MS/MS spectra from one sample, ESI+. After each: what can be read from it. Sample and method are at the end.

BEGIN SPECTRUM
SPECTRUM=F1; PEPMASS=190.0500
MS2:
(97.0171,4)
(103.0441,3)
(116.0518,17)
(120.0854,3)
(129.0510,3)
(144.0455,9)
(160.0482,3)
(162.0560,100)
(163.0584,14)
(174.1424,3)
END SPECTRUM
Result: Tentatively Kynurenic acid, O=C(O)c1cc(=O)c2ccccc2[nH]1 (C10H7NO3, [M+H]+). This scan alone may not settle the call. RT 1.1 min.
Candidates for C10H7NO3 [M+H]+, with the chance of each: Kynurenic acid, O=C(O)c1cc(=O)c2ccccc2[nH]1 60%; 8-hydroxy-2-quinolinecarboxylic acid, O=C(O)c1ccc2cccc(O)c2n1 4%; something else 36%
Peak formulas, by exact mass: m/z 144.0455 C9H6NO+ (CH2O2 lost); m/z 162.0560 C9H8NO2+ (CO lost)

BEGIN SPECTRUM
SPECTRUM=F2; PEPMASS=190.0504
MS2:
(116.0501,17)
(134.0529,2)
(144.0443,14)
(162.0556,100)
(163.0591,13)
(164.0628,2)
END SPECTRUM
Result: [M+H]+ of C10H7NO3, probably Kynurenic acid, O=C(O)c1cc(=O)c2ccccc2[nH]1. Class: Quinolines and derivatives. RT 1.2 min.
Candidates for C10H7NO3 [M+H]+, with the chance of each: Kynurenic acid, O=C(O)c1cc(=O)c2ccccc2[nH]1 79%; 8-hydroxy-2-quinolinecarboxylic acid, O=C(O)c1ccc2cccc(O)c2n1 5%; something else 16%
Peak formulas, by exact mass: m/z 116.0501 C8H6N+ (C2H2O3 lost); m/z 144.0443 C9H6NO+ (CH2O2 lost); m/z 162.0556 C9H8NO2+ (CO lost)

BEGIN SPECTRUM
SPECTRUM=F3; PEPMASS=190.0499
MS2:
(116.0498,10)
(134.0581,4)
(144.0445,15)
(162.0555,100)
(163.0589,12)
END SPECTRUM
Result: [M+H]+ of C10H7NO3, probably Kynurenic acid, O=C(O)c1cc(=O)c2ccccc2[nH]1. RT 1.3 min.
Candidates for C10H7NO3 [M+H]+, with the chance of each: Kynurenic acid, O=C(O)c1cc(=O)c2ccccc2[nH]1 80%; 8-hydroxy-2-quinolinecarboxylic acid, O=C(O)c1ccc2cccc(O)c2n1 5%; something else 15%
Peak formulas, by exact mass: m/z 116.0498 C8H6N+ (C2H2O3 lost); m/z 144.0445 C9H6NO+ (CH2O2 lost); m/z 162.0555 C9H8NO2+ (CO lost)

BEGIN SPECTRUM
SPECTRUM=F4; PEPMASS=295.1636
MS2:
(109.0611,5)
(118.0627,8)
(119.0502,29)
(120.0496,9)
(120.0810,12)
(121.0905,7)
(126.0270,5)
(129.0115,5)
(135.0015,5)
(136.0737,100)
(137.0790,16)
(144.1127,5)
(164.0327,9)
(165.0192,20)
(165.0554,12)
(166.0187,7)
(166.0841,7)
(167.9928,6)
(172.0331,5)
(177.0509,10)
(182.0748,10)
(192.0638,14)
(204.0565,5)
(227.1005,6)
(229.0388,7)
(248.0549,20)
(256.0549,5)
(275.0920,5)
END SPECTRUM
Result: Likely formula C15H22N2O4 ([M+H]+, ion C15H23N2O4+). Class: Carboxylic acids and derivatives. RT 1.3 min.
Peak formulas, by exact mass: m/z 109.0611 C2H9N2O3+; m/z 119.0502 C8H7O+; m/z 120.0810 C8H10N+; m/z 165.0192 C8H5O4+; m/z 165.0554 C9H9O3+

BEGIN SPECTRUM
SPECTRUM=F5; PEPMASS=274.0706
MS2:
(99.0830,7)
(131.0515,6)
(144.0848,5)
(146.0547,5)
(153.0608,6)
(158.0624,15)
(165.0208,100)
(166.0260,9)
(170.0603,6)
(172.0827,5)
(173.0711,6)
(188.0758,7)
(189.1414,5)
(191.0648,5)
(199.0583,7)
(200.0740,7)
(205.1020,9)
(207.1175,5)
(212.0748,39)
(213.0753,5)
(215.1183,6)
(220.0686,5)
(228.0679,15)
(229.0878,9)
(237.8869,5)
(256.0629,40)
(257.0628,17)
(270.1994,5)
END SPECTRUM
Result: Likely formula C14H11NO5 ([M+H]+, ion C14H12NO5+). This scan alone may not settle the call. RT 1.4 min.
Peak formulas, by exact mass: m/z 170.0603 C11H8NO+; m/z 256.0629 C14H10NO4+ (H2O lost)

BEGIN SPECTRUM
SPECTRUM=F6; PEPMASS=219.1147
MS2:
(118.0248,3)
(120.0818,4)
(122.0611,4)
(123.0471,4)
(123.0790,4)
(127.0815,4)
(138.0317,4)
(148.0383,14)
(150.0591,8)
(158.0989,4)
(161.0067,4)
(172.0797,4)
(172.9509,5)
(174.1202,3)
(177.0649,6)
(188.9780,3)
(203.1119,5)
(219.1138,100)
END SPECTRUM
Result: Small ions: 122.0611 C7H8NO+, 120.0818 C8H10N+. Often a marker: 120.0818 (phenylalanine immonium); isomers are possible. RT 1.6 min.

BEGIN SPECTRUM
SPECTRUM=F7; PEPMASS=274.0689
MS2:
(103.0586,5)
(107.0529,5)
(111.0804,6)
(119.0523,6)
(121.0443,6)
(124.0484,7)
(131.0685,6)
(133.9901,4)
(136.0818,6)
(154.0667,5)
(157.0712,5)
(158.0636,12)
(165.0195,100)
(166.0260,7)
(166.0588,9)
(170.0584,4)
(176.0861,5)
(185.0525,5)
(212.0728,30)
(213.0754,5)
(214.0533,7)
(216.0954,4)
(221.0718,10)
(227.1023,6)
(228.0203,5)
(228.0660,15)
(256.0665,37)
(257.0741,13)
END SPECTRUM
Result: Tentative composition C14H12NO5+. This scan alone may not settle the call. RT 2.0 min.
Candidates for C14H11NO5 [M+H]+, with the chance of each: 2-(4-amino-2-hydroxybenzoyl)-5-hydroxybenzoic acid, Nc1ccc(C(=O)c2ccc(O)cc2C(=O)O)c(O)c1 13%; something else 87%
Peak formulas, by exact mass: m/z 154.0667 C11H8N+; m/z 165.0195 C8H5O4+; m/z 212.0728 C13H10NO2+ (CH2O3 lost); m/z 228.0660 C13H10NO3+ (CH2O2 lost)

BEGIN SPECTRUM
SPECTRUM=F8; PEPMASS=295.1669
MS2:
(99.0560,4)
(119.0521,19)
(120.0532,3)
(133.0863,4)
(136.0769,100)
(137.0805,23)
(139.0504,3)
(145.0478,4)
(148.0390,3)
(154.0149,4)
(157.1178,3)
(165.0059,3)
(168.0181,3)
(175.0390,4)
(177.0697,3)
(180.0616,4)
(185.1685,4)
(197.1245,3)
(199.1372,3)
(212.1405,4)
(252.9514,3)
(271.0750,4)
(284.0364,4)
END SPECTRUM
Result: Likely H-Tyr-Leu-OH, CC(C)CC(NC(=O)C(N)Cc1ccc(O)cc1)C(=O)O or a close isomer (C15H22N2O4, [M+H]+). RT 2.0 min.
Candidates for C15H22N2O4 [M+H]+, with the chance of each: H-Tyr-Leu-OH, CC(C)CC(NC(=O)C(N)Cc1ccc(O)cc1)C(=O)O 24%; H-Tyr-Ile-OH, CCC(C)C(NC(=O)C(N)Cc1ccc(O)cc1)C(=O)O 10%; something else 66%
Peak formulas, by exact mass: m/z 136.0769 C8H10NO+; m/z 154.0149 C6H4NO4+

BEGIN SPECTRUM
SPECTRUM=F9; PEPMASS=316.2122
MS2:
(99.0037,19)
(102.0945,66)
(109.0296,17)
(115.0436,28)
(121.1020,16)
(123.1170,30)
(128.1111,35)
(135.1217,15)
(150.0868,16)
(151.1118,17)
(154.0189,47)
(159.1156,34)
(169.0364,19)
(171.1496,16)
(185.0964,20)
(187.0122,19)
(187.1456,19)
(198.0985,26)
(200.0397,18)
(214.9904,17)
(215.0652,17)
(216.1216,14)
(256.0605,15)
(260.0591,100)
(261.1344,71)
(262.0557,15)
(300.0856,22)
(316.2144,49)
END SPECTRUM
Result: Tentative composition C16H30NO5+. This scan alone may not settle the call. Some main peaks are unassigned, so the spectrum may be mixed. RT 2.1 min.

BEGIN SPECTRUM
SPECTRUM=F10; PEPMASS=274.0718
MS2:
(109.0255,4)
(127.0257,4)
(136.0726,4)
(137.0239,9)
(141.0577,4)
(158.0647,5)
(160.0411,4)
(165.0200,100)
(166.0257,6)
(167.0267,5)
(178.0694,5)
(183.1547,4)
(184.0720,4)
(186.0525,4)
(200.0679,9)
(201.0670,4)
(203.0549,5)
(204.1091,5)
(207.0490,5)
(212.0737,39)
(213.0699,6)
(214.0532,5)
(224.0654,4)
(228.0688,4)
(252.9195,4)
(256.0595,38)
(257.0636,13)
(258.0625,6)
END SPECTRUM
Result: Tentative composition C14H12NO5+. This scan alone may not settle the call. RT 2.1 min.

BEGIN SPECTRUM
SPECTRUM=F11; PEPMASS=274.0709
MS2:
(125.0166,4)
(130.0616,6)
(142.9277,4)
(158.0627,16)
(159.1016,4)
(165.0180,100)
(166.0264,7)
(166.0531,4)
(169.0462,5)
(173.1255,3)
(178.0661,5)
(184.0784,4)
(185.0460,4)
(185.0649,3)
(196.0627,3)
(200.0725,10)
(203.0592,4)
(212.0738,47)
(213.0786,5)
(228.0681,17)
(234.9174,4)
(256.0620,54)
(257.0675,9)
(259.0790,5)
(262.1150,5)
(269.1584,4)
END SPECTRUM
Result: Likely formula C14H11NO5 ([M+H]+, ion C14H12NO5+). RT 2.1 min.
Peak formulas, by exact mass: m/z 165.0180 C8H5O4+; m/z 178.0661 C13H8N+ (CH4O5 lost); m/z 200.0725 C12H10NO2+ (C2H2O3 lost); m/z 256.0620 C14H10NO4+ (H2O lost)

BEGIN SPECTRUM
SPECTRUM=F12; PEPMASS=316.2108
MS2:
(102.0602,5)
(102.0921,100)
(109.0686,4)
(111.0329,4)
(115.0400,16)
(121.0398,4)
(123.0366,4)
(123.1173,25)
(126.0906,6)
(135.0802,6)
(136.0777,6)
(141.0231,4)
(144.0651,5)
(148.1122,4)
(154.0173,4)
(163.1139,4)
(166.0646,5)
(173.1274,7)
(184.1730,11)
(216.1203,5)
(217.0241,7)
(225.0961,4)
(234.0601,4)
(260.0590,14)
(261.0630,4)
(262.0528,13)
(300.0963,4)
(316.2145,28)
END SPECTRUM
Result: Tentatively COC(=O)CCC(=O)OCCN1C(C)(C)CC(O)CC1(C)C (C16H29NO5, [M+H]+). RT 2.2 min.
Candidates for C16H29NO5 [M+H]+, with the chance of each: COC(=O)CCC(=O)OCCN1C(C)(C)CC(O)CC1(C)C 68%; something else 32%
Peak formulas, by exact mass: m/z 102.0921 C5H12NO+; m/z 115.0400 C5H7O3+; m/z 123.1173 C9H15+; m/z 135.0802 C9H11O+; m/z 144.0651 C6H10NO3+; m/z 316.2145 C16H30NO5+ precursor

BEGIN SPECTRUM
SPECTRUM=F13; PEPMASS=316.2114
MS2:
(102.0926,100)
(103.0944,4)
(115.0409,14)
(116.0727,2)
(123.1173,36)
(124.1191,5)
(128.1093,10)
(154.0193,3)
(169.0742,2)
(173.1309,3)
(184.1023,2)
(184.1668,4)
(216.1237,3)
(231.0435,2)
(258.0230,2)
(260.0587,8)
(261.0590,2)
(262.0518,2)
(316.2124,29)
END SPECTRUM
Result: Tentative composition C16H30NO5+. This scan alone may not settle the call. RT 2.3 min.
Peak formulas, by exact mass: m/z 102.0926 C5H12NO+; m/z 123.1173 C9H15+; m/z 316.2124 C16H30NO5+ precursor

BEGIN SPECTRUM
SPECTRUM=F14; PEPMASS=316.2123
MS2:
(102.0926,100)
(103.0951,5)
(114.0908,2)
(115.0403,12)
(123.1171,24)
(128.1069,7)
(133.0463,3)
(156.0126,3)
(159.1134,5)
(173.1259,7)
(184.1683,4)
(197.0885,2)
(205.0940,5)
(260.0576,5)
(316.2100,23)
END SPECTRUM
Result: Likely formula C16H29NO5 ([M+H]+, ion C16H30NO5+). RT 2.3 min.
Candidates for C16H29NO5 [M+H]+, with the chance of each: COC(=O)CCC(=O)OCCN1C(C)(C)CC(O)CC1(C)C 11%; CC1(C)CC(OC(=O)CCCC(=O)O)CC(C)(C)N1CCO (in silico) 3%; COC(=O)CCC(=O)OC1CC(C)(C)N(CCO)C(C)(C)C1 (in silico) 3%; something else 83%
Peak formulas, by exact mass: m/z 102.0926 C5H12NO+; m/z 115.0403 C5H7O3+; m/z 123.1171 C9H15+; m/z 128.1069 C7H14NO+; m/z 316.2100 C16H30NO5+ precursor

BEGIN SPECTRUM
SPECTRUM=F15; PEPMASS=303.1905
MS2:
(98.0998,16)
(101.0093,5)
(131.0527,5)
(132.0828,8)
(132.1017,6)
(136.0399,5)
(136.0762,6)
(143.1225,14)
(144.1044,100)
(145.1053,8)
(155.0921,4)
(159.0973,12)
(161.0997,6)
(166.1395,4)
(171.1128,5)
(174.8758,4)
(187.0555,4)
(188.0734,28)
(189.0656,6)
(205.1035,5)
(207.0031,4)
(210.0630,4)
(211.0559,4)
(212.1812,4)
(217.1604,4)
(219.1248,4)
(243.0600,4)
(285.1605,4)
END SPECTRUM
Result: Ion formula C14H27N2O5+; adduct and structure open. This scan alone may not settle the call. Some main peaks are unassigned, so the spectrum may be mixed. RT 2.4 min.

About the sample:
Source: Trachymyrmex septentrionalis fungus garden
Instrument: maXis
Material: fungus garden
Extract: dichloromethane:methanol 2:1
Method: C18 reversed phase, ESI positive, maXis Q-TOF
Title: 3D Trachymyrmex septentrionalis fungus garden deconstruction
